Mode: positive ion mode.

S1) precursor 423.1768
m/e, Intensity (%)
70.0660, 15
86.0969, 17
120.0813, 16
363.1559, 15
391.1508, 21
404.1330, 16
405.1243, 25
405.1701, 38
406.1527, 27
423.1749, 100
Mass differences fit CH4O to 391.1508, C2H4O2 to 363.1559. By mass alone: 120.0813 C8H10N+, 86.0969 C5H12N+. Often a marker: 120.0813 (phenylalanine immonium), 86.0969 (leucine or isoleucine immonium); isomers are possible. No formula scored well. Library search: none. Observed at 249 s.

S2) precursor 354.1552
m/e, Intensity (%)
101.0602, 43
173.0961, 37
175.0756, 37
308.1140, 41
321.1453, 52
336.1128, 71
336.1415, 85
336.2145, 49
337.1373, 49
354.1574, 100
Mass differences fit C2H6O to 308.1140. Peaks explained: 308.1140 C15H18NO6+, 175.0756 C11H11O2+, 173.0961 C12H13O+, 101.0602 C5H9O2+. Ion formula probably C17H24NO7+. (p = 0.84). Observed at 249 s.

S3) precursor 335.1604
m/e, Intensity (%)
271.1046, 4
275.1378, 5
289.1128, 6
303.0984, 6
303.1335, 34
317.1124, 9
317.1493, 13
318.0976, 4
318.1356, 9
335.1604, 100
Mass differences fit NH3 to 318.1356. Composition C17H23N2O5+; not identified further. Observed at 249 s.

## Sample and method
Source given for the study: environmental samples
Sample metadata: material: marine dissolved organic matter, PPL extract; method: laboratory 12; extract: PPL solid-phase extraction
Dataset: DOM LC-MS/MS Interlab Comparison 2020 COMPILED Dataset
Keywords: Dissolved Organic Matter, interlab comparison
